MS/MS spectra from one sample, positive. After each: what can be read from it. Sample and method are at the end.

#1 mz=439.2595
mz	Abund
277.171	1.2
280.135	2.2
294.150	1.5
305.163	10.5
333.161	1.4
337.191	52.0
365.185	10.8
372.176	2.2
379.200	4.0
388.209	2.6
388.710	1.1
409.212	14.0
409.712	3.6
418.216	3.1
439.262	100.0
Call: Ion C26H35N2O4+, likely [M+H]+ of C26H34N2O4; structure open. Retention 5.6 min.
Peak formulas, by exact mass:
- 280.135: C18H18NO2+ loss of C8H17NO2
- 305.163: C17H23NO4+•
- 337.191: C21H25N2O2+ loss of C5H10O2
- 365.185: C22H25N2O3+ loss of C4H10O
- 409.212: C24H29N2O4+ loss of C2H6
- 439.262: C26H35N2O4+ (precursor)
Candidates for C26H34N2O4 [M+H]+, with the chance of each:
- 0.40 COC(=O)C1=C2Nc3ccccc3C23CCN2CCCC(C(C)OC(=O)CC(C)C)(C1)C23
- 0.03 CCC(C)C(=O)OC(C)C12CCCN3CCC4(C(=C(C(=O)OC)C1)Nc1ccccc14)C32 (in silico)
- 0.57 other

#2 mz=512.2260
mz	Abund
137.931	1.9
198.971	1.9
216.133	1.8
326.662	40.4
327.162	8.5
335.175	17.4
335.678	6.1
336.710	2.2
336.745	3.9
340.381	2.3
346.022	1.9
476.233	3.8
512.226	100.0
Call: Tentative composition C31H31N2O5+. The selected precursor is its M+1 isotope peak. Retention 5.6 min.

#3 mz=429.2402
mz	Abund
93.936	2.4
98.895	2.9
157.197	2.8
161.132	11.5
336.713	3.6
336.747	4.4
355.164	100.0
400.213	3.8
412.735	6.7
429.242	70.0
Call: Tentative composition C24H38KO4+. This ion alone may not settle the call. Retention 5.7 min.

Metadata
Organism: Catharanthus
Acquired on: Orbitrap Fusion
Material: leaf
Setting: botanical garden, adult live plants
Project: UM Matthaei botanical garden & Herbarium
